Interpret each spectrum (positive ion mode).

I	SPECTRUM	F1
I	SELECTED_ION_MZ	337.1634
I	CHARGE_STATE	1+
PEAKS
87.044|28 (C4H7O2+)
99.044|21 (C5H7O2+)
119.085|34 (C9H11+)
133.101|32 (C10H13+)
161.096|61 (C11H13O+)
168.102|39
175.111|21 (C12H15O+)
177.054|38 (C10H9O3+)
177.127|36 (C12H17O+)
179.106|63 (C11H15O2+)
193.122|18 (C12H17O2+)
221.115|16
231.064|54
237.127|17 (C17H17O+)
241.122|33 (C16H17O2+ loss of C2H8O4)
255.137|44 (C17H19O2+ loss of CH6O4)
257.044|18
259.133|17 (C16H19O3+ loss of C2H6O3)
265.122|18 (C18H17O2+ loss of H8O4)
273.147|22 (C17H21O3+ loss of CH2O2 + H2O)
283.132|47 (C18H19O3+ loss of 3 H2O)
293.080|16
301.083|21
301.142|51 (C18H21O4+ loss of 2 H2O)
303.049|100
319.095|84
319.153|40 (C18H23O5+ loss of H2O)
337.161|50 (C18H25O6+ precursor)
Interpretation: Likely formula C18H24O6 ([M+H]+, ion C18H25O6+). Elutes at 3.7 min.

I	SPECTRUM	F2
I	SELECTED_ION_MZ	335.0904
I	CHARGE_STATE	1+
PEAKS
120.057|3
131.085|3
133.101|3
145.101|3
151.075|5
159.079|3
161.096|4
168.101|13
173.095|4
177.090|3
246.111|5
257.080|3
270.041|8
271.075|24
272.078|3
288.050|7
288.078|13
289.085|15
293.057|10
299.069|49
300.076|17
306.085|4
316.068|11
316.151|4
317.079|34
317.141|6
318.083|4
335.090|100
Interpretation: Likely formula C20H14O5 ([M+H]+, ion C20H15O5+). Elutes at 3.7 min.

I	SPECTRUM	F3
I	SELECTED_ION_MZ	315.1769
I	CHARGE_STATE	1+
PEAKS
69.070|2
72.081|3
86.096|2
102.091|4 (C5H12NO+)
120.081|2
121.076|5 (C7H9N2+)
123.116|2
139.086|2
143.081|5 (C6H11N2O2+)
149.071|2
163.041|4
163.072|100 (C6H7N6+)
164.076|3
175.075|2
177.088|47
178.092|2
203.070|3
207.098|15
209.114|9 (C8H13N6O+)
211.144|6
216.122|2
239.124|15 (C9H15N6O2+ loss of C3H8O2)
253.097|2
253.139|2
270.064|3
273.075|2
287.070|10
288.074|2
Interpretation: Best ion formula, uncertain: C12H23N6O4+. Another ion of the same compound would help confirm this. Elutes at 3.8 min.

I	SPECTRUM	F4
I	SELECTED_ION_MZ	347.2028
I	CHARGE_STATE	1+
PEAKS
81.070|4
95.049|4
109.101|7 (C8H13+)
119.085|3
123.044|3
133.101|3
139.072|3
141.054|3
145.101|3
151.072|8
154.049|35 (C7H8NO3+)
154.086|8 (C8H12NO2+)
163.072|100 (C6H7N6+)
168.065|4 (C8H10NO3+)
177.088|15 (C7H9N6+)
189.164|3
207.098|9
209.114|9
210.112|26
217.085|3
231.064|3
239.124|45
243.064|6
245.079|3
259.059|4
261.075|33
262.079|3
329.210|6
Interpretation: Likely formula C13H26N6O5 ([M+H]+, ion C13H27N6O5+). Elutes at 3.8 min.
Structure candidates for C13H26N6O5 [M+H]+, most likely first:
COCNc1nc(N(COC)COC)nc(N(COC)COC)n1 0.43
something else 0.57

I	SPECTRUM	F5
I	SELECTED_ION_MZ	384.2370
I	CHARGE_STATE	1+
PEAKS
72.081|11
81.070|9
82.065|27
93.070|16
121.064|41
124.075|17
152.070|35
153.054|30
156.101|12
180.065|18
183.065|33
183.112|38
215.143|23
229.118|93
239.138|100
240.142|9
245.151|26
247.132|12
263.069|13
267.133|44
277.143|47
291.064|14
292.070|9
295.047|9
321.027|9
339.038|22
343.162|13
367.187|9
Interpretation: The ion is C20H34NO6+. This scan alone may not settle the call. Elutes at 3.7 min.

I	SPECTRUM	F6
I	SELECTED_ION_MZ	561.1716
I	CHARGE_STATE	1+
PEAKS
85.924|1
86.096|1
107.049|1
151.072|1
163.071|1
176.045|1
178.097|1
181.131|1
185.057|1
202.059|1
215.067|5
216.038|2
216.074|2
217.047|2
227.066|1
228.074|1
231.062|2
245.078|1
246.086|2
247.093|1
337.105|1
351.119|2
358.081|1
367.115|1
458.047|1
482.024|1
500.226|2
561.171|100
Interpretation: Small ions: 107.049 C7H7O+, 86.096 C5H12N+. Possible markers: 86.096 (leucine or isoleucine immonium). Formula: undetermined. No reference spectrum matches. Elutes at 3.7 min.

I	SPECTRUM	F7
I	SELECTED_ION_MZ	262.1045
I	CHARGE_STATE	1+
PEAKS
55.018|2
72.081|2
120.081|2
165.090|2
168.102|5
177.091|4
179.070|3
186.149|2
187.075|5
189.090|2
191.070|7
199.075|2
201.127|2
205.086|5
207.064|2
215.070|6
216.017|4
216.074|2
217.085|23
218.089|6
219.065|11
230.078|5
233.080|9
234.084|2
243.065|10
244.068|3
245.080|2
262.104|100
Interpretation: Best ion formula, uncertain: C12H17NNaO4+. This scan alone may not settle the call. Elutes at 3.7 min.

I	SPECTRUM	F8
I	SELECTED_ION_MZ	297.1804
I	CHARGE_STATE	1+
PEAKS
74.096|4 (C4H12N+)
81.070|4 (C6H9+)
82.065|7 (C5H8N+)
86.096|2 (C5H12N+)
95.085|3 (C7H11+)
100.075|30 (C5H10NO+)
101.059|7 (C5H9O2+)
107.085|3 (C8H11+)
109.101|2 (C8H13+)
138.091|4 (C8H12NO+)
138.127|4 (C9H16N+)
152.107|3 (C9H14NO+)
166.086|21 (C9H12NO2+)
180.101|11 (C10H14NO2+)
184.096|6 (C9H14NO3+)
197.128|2 (C10H17N2O2+)
198.112|4 (C10H16NO3+ loss of C5H9NO)
234.148|9 (C14H20NO2+ loss of CH5NO2)
237.159|17 (C13H21N2O2+ loss of C2H4O2)
240.110|5 (C11H16N2O4+•)
252.159|11 (C14H22NO3+ loss of CH3NO)
253.191|4 (C14H25N2O2+ loss of CO2)
261.160|4 (C15H21N2O2+ loss of 2 H2O)
269.185|9 (C14H25N2O3+ loss of CO)
279.076|6
279.170|14 (C15H23N2O3+ loss of H2O)
279.231|2
297.180|100 (C15H25N2O4+ precursor)
Interpretation: Best ion formula, uncertain: C15H25N2O4+. This spectrum alone may not be enough to confirm it. Elutes at 3.7 min.

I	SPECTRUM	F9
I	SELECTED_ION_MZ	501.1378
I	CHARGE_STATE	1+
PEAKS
85.028|2
97.028|4
103.053|2
115.039|4
119.049|4
123.044|3
137.059|5 (C8H9O2+)
147.044|6 (C9H7O2+)
149.060|2
151.072|4
175.038|13 (C10H7O3+)
176.046|3
177.054|2
193.049|12 (C10H9O4+)
203.070|3
205.049|18 (C11H9O4+)
263.071|2
308.067|9
309.074|4
311.052|2
323.090|14 (C19H15O5+)
325.106|21 (C19H17O5+)
326.077|60 (C18H14O6+•)
326.106|3
327.081|7
351.085|100 (C20H15O6+)
352.089|13
369.096|9 (C20H17O7+)
Interpretation: Likely formula C25H24O11 ([M+H]+, ion C25H25O11+). Elutes at 3.7 min.

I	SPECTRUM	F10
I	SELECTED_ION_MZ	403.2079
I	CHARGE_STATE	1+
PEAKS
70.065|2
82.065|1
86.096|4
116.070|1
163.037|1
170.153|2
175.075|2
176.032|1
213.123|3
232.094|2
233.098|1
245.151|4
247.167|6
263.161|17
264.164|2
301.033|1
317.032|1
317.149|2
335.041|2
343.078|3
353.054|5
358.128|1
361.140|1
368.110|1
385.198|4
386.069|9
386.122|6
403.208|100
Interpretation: Mass differences fit H2O to 385.198. Small ions: 170.153 C10H20NO+, 86.096 C5H12N+, 70.065 C4H8N+. Possible markers: 86.096 (leucine or isoleucine immonium). Formula: undetermined. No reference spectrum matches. Elutes at 3.7 min.

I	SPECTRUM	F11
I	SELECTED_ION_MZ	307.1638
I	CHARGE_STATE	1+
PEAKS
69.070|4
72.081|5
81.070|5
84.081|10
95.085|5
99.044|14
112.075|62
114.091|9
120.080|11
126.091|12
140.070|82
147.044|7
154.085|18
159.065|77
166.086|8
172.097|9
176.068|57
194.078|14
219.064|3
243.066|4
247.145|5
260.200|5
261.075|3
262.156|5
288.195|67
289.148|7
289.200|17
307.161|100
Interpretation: Small ions: 172.097 C8H14NO3+, 159.065 C7H11O4+, 140.070 C7H10NO2+, 126.091 C7H12NO+, 120.080 C8H10N+, 114.091 C6H12NO+, 112.075 C6H10NO+, 99.044 C5H7O2+, 95.085 C7H11+, 84.081 C5H10N+, 81.070 C6H9+, 72.081 C4H10N+. Formula: undetermined. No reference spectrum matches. Elutes at 3.8 min.

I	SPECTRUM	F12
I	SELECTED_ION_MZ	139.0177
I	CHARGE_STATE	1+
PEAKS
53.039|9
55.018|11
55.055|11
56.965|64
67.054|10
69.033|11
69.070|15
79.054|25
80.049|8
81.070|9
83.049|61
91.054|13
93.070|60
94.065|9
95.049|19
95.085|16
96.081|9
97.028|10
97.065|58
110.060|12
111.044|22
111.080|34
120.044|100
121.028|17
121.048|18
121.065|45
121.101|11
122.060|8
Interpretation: Small ions: 55.055 C4H7+. Formula: undetermined. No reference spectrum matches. Elutes at 3.8 min.

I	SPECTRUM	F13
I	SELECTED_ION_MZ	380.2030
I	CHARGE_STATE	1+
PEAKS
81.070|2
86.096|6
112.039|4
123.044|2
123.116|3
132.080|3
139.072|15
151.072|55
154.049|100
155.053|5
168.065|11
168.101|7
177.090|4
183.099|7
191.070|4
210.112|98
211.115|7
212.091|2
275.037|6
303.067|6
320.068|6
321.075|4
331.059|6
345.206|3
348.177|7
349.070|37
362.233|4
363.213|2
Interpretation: Small ions: 168.065 C8H10NO3+, 154.049 C7H8NO3+, 86.096 C5H12N+. Formula: undetermined. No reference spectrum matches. Elutes at 3.7 min.

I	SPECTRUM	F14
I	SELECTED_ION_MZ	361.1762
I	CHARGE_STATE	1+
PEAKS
91.054|3
107.049|4 (C7H7O+)
119.049|8 (C8H7O+)
123.044|10 (C7H7O2+)
136.075|71 (C8H10NO+)
137.079|3
138.127|6 (C9H16N+)
147.044|6 (C9H7O2+)
152.107|5 (C9H14NO+)
156.101|4 (C8H14NO2+)
160.075|3 (C10H10NO+)
165.054|12 (C9H9O3+)
180.102|5 (C10H14NO2+)
197.128|11 (C10H17N2O2+)
202.086|4 (C12H12NO2+)
203.104|3
214.086|3
242.153|3 (C16H20NO+)
248.091|5 (C13H14NO4+)
258.099|3
270.148|18 (C17H20NO2+ loss of C2H5NO3)
298.143|6 (C18H20NO3+ loss of CH5NO2)
299.161|3
315.169|51 (C18H23N2O3+ loss of CH2O2)
316.150|15
317.173|6
333.180|6 (C18H25N2O4+ loss of CO)
361.173|100 (C19H25N2O5+ precursor)
Interpretation: Best ion formula, uncertain: C19H25N2O5+. Elutes at 3.8 min.

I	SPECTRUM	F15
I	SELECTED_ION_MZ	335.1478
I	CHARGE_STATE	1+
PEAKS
67.054|4 (C5H7+)
79.054|2 (C6H7+)
95.049|31 (C6H7O+)
107.085|3 (C8H11+)
123.080|2 (C8H11O+)
149.096|3 (C10H13O+)
151.075|6 (C9H11O2+)
163.073|3
168.101|15
169.086|2 (C9H13O3+)
173.096|2 (C12H13O+)
189.054|13 (C11H9O3+)
197.044|2 (C9H9O5+)
201.090|11 (C13H13O2+)
203.069|2 (C12H11O3+)
205.049|12 (C11H9O4+)
205.085|4 (C12H13O3+)
207.065|3 (C11H11O4+)
223.060|12 (C11H11O5+)
223.094|4
257.080|2 (C15H13O4+ loss of C3H10O2)
267.084|1
289.085|5
299.069|3
299.126|3
317.080|7
317.138|9 (C18H21O5+ loss of H2O)
335.148|100 (C18H23O6+ precursor)
Interpretation: Likely formula C18H22O6 ([M+H]+, ion C18H23O6+). Elutes at 3.7 min.

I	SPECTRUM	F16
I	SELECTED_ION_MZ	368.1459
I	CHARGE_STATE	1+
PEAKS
86.096|3
121.064|4 (C8H9O+)
149.059|4
154.050|6 (C7H8NO3+)
201.054|6 (C12H9O3+)
205.085|4
206.153|25 (C13H20NO+)
209.129|6
210.112|5 (C11H16NO3+)
220.094|35 (C10H15NNaO3+)
249.123|4
251.175|100
252.178|7
257.080|4 (C15H13O4+)
277.070|4
279.170|11
304.161|3
305.206|7
308.066|4
319.059|7
322.173|5
323.090|8
349.198|8
350.067|4
350.135|81 (C19H21NNaO4+ loss of H2O)
351.085|17
351.138|10
368.146|59 (C19H23NNaO5+ precursor)
Interpretation: Best ion formula, uncertain: C19H23NNaO5+. Elutes at 3.8 min.

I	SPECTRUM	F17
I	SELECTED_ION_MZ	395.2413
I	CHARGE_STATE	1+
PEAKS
69.070|23 (C5H9+)
81.070|17 (C6H9+)
107.085|17 (C8H11+)
109.101|27 (C8H13+)
111.044|17 (C6H7O2+)
119.085|28 (C9H11+)
121.101|32 (C9H13+)
123.044|28 (C7H7O2+)
133.101|18 (C10H13+)
139.039|31 (C7H7O3+)
145.101|35 (C11H13+)
147.116|19 (C11H15+)
153.054|51 (C8H9O3+)
153.066|29
187.147|38 (C14H19+)
189.163|28 (C14H21+)
221.129|31
223.111|16
241.122|24
249.123|71
309.184|25 (C21H25O2+ loss of CH10O4)
327.195|24 (C21H27O3+ loss of CH8O3)
341.210|18 (C22H29O3+ loss of 3 H2O)
359.220|44 (C22H31O4+ loss of 2 H2O)
376.185|18
377.190|45
377.232|17 (C22H33O5+ loss of H2O)
395.242|100 (C22H35O6+ precursor)
Interpretation: Likely formula C22H34O6 ([M+H]+, ion C22H35O6+). Class: Prenol lipids. Elutes at 3.8 min.
Structure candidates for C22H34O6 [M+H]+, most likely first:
Guignardone W, COC1CC(O)C2=C(CC3C(C(C)=CCC(O)C(C)(C)O)CCC3(C)O2)C1=O 0.35
something else 0.65

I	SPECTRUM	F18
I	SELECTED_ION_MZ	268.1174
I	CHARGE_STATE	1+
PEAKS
67.054|6 (C5H7+)
85.065|18 (C5H9O+)
131.085|8 (C10H11+)
134.096|12 (C9H12N+)
136.039|8 (C7H6NO2+)
136.061|5
138.055|91 (C7H8NO2+)
149.096|5 (C10H13O+)
150.091|35 (C9H12NO+)
152.106|7 (C9H14NO+)
162.091|24 (C10H12NO+)
163.072|11
177.088|11
179.033|11 (C9H7O4+ loss of C4H11NO)
180.102|7 (C10H14NO2+ loss of C3H4O3)
190.086|18 (C11H12NO2+ loss of C2H6O3)
197.044|12 (C9H9O5+ loss of C4H9N)
208.097|6 (C11H14NO3+ loss of C2H4O2)
209.116|6 (C12H17O3+ loss of CHNO2)
221.080|25 (C12H13O4+ loss of CH5NO)
222.084|6
222.112|24 (C12H16NO3+ loss of CH2O2)
225.031|8
226.107|19 (C11H16NO4+ loss of C2H2O)
236.091|19 (C12H14NO4+ loss of CH4O)
249.075|28
250.079|7
268.117|100 (C13H18NO5+ precursor)
Interpretation: Best ion formula, uncertain: C13H18NO5+. Elutes at 3.8 min.

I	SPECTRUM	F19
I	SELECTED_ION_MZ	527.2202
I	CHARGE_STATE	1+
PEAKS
72.081|1
163.072|3 (C8H12NaO2+)
165.088|3 (C8H14NaO2+)
177.088|1
187.057|1 (C6H12NaO5+)
190.083|1
195.098|4 (C9H16NaO3+)
200.092|1 (C9H14NO4+)
205.068|3 (C6H14NaO6+)
207.099|1 (C10H16NaO3+)
225.109|1 (C10H18NaO4+)
239.124|1 (C11H20NaO4+)
252.084|2 (C10H15NNaO5+)
301.151|2 (C15H22N2NaO3+)
304.136|1 (C11H23NNaO7+)
335.157|1
363.152|4 (C16H24N2NaO6+)
413.186|2
416.151|27 (C16H27NNaO10+)
417.155|3
425.065|1
454.187|1
465.219|2 (C21H34N2NaO8+ loss of CH2O3)
499.225|7 (C21H36N2NaO10+ loss of CO)
500.230|1
509.209|5 (C22H34N2NaO10+ loss of H2O)
510.213|1
527.219|100 (C22H36N2NaO11+ precursor)
Interpretation: Best ion formula, uncertain: C22H36N2NaO11+. Elutes at 3.7 min.

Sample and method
Species: Alternaria
Acquired on: Q Exactive
Preparation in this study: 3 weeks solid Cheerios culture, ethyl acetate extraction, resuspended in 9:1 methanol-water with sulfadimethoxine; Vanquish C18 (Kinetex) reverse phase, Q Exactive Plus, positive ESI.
Extract: ethyl acetate
Material: fungal culture extract
Time: 3 weeks
Method: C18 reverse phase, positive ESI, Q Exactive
Project: Chemical and Genetic Fungal Diversity
MassIVE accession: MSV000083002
